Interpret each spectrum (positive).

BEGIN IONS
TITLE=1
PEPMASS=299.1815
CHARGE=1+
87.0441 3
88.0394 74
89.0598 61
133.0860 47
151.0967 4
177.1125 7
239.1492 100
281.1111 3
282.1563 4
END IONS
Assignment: [M+NH4]+ of C11H23NO7, probably NC(=O)OCCOCCOCCOCCOCCO. Confidence 0.74. Retention time: 192 s.
Candidates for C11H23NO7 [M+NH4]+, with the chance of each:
- NC(=O)OCCOCCOCCOCCOCCO 74%
- none of these 26%
Peak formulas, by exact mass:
- 88.0394 = C3H6NO2+
- 89.0598 = C4H9O2+ (piece *CCOCCO)
- 133.0860 = C6H13O3+ (piece *CCOCCOCCO)
- 151.0967 = C6H15O4+ (piece *OCCOCCOCCO)
- 177.1125 = C8H17O4+ (piece *CCOCCOCCOCCO)
- 239.1492 = C10H23O6+ (piece *OCCOCCOCCOCCOCCO)

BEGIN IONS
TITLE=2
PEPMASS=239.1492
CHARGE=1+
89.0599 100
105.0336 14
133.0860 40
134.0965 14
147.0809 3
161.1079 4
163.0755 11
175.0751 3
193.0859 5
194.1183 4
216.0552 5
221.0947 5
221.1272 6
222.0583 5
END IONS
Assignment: [M+H]+ of C10H22O6; a weak lead is pentaethylene glycol, OCCOCCOCCOCCOCCO or something close to it. Confidence 0.58. Retention time: 193 s.
Candidates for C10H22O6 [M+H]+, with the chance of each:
- pentaethylene glycol, OCCOCCOCCOCCOCCO 43%
- none of these 57%
Peak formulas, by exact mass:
- 89.0599 = C4H9O2+
- 105.0336 = C7H5O+
- 133.0860 = C6H13O3+

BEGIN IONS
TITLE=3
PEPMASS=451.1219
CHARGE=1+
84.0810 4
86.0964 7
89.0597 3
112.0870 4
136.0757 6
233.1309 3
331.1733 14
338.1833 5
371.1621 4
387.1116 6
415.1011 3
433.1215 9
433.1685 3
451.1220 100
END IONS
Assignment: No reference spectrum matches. No formula scored well. Mass differences fit 2 H2O to 415.1011. Small ions: 136.0757 C8H10NO+, 112.0870 C5H10N3+, 89.0597 C4H9O2+, 86.0964 C5H12N+, 84.0810 C5H10N+. Often a marker: 136.0757 (tyrosine immonium), 89.0597 (polyethylene glycol unit), 86.0964 (leucine or isoleucine immonium); isomers are possible. Retention time: 197 s.

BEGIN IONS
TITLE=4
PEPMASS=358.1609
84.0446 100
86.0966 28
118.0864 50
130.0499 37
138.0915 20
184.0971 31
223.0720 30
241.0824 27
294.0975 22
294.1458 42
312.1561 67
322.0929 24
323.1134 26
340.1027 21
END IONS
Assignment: Ion formula probably C15H24N3O7+. Confidence 0.84. Retention time: 197 s.
Peak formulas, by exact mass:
- 84.0446 = C4H6NO+
- 86.0966 = C5H12N+
- 118.0864 = C5H12NO2+
- 130.0499 = C5H8NO3+
- 138.0915 = C8H12NO+
- 184.0971 = C9H14NO3+
- 223.0720 = C10H11N2O4+
- 241.0824 = C10H13N2O5+
- 294.0975 = C14H16NO6+ (loss of CH8N2O)
- 294.1458 = C14H20N3O4+ (loss of CH2O2 + H2O)
- 312.1561 = C14H22N3O5+ (loss of CH2O2)

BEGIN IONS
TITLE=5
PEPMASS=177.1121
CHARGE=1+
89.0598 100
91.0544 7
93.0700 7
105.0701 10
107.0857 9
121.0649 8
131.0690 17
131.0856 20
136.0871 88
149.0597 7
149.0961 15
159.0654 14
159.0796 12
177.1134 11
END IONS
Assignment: Ion formula probably C8H17O4+. Retention time: 198 s.

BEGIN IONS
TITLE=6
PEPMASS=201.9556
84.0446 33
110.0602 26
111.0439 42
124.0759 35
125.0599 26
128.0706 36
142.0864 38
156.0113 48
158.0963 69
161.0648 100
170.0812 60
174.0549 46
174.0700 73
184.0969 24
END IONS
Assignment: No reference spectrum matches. No formula scored well. Retention time: 199 s.

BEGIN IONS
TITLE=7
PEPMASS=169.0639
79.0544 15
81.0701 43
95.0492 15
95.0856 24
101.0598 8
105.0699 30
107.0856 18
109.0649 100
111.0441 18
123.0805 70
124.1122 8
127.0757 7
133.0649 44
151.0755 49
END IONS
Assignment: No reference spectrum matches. No formula scored well. Small ions: 107.0856 C8H11+, 105.0699 C8H9+, 95.0856 C7H11+, 95.0492 C6H7O+, 81.0701 C6H9+, 79.0544 C6H7+. Retention time: 199 s.

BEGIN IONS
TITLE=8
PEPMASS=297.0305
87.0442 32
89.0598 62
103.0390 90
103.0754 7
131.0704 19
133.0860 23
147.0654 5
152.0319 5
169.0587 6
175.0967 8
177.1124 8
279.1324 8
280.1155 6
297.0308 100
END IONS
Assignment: Ion formula C13H10N2NaO3S+; adduct and structure open. This ion alone may not settle the call. Retention time: 205 s.

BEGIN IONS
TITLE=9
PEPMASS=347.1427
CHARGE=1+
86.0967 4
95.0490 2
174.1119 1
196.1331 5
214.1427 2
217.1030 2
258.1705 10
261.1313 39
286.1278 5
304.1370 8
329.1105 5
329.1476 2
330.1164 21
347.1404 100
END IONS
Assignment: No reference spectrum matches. Candidate ion formulas, none certain: C18H23N2O3S+ (48% of fragment height); C12H24N2NaO8+ (48% of fragment height). Top candidate: [M+H]+ of C18H22N2O3S. If C18H23N2O3S+: main product ions: 330.1164 C18H20NO3S+, 304.1370 C17H22NO2S+, 261.1313 C16H21OS+, 196.1331 C11H18NO2+, 95.0490 C6H7O+, 86.0967 C5H12N+. Mass differences fit NH3 to 330.1164, HNCO to 304.1370. Retention time: 214 s.

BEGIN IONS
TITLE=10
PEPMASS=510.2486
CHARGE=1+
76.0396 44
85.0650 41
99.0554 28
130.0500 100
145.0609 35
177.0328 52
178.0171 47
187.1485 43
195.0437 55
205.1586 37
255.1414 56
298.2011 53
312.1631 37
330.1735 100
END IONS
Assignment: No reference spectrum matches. Candidate ion formulas, none certain: C21H40N3O9S+ (100% of fragment height). Small ions: 145.0609 C5H9N2O3+, 130.0500 C5H8NO3+, 99.0554 C4H7N2O+, 85.0650 C5H9O+, 76.0396 C2H6NO2+. Retention time: 214 s.

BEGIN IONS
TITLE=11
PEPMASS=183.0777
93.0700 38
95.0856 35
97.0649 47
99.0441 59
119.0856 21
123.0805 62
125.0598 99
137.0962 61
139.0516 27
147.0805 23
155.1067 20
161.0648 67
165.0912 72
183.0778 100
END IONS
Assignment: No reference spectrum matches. No formula scored well. Small ions: 125.0598 C7H9O2+, 119.0856 C9H11+, 99.0441 C5H7O2+, 97.0649 C6H9O+, 95.0856 C7H11+, 93.0700 C7H9+. Retention time: 221 s.

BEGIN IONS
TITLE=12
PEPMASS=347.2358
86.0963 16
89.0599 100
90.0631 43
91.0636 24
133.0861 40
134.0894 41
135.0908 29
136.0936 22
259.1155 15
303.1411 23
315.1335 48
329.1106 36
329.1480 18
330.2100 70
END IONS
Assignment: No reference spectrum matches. No formula scored well. Mass differences fit NH3 to 330.2100. Small ions: 133.0861 C6H13O3+, 89.0599 C4H9O2+, 86.0963 C5H12N+. Often a marker: 133.0861 (polyethylene glycol unit), 89.0599 (polyethylene glycol unit), 86.0963 (leucine or isoleucine immonium); isomers are possible. Retention time: 222 s.

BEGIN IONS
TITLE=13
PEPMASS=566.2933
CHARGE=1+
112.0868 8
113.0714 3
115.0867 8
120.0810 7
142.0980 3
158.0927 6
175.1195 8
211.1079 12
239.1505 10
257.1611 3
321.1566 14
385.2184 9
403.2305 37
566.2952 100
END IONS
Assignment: Ion formula probably C25H40N7O8+. Confidence 0.76. Retention time: 229 s.
Peak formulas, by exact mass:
- 112.0868 = C5H10N3+
- 113.0714 = C5H9N2O+
- 115.0867 = C5H11N2O+
- 120.0810 = C8H10N+
- 142.0980 = C6H12N3O+
- 158.0927 = C6H12N3O2+
- 175.1195 = C6H15N4O2+
- 211.1079 = C10H15N2O3+
- 239.1505 = C11H19N4O2+
- 257.1611 = C11H21N4O3+
- 321.1566 = C15H21N4O4+
- 403.2305 = C16H31N6O6+
- 566.2952 = C25H40N7O8+ (precursor)

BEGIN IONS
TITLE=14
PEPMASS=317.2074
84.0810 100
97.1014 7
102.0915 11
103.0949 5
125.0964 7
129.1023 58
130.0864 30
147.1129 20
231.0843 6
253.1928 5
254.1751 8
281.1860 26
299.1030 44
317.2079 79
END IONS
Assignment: Likely formula C15H28N2O5 ([M+H]+, ion C15H29N2O5+). Confidence 0.83. Retention time: 231 s.
Candidates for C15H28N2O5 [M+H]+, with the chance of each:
- 9-[[(1S)-5-amino-1-carboxypentyl]amino]-9-oxononanoic acid, NCCCCC(NC(=O)CCCCCCCC(=O)O)C(=O)O (in silico) 17%
- 9-[[(5S)-5-amino-5-carboxypentyl]amino]-9-oxononanoic acid, NC(CCCCNC(=O)CCCCCCCC(=O)O)C(=O)O 5%
- none of these 78%
Peak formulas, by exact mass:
- 84.0810 = C5H10N+
- 97.1014 = C7H13+
- 102.0915 = C5H12NO+
- 125.0964 = C8H13O+
- 129.1023 = C6H13N2O+
- 130.0864 = C6H12NO2+
- 147.1129 = C6H15N2O2+
- 254.1751 = C14H24NO3+ (loss of CH5NO2)
- 281.1860 = C15H25N2O3+ (loss of 2 H2O)
- 317.2079 = C15H29N2O5+ (precursor)

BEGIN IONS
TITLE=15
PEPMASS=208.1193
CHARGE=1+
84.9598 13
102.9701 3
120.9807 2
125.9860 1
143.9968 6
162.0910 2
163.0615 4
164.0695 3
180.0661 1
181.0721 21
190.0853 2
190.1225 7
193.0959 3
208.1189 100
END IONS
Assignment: Ion formula probably C9H14N5O+. This spectrum alone may not be enough to confirm it. Retention time: 236 s.

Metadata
Source given for the study: environmental samples
MS platform: Q Exactive
Extract: solid phase extraction (PPL), methanol
Method: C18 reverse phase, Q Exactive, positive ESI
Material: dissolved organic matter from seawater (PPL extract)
Title: Lab ETNP 2017 and 2018
Tags: DOM, marine metabolomes
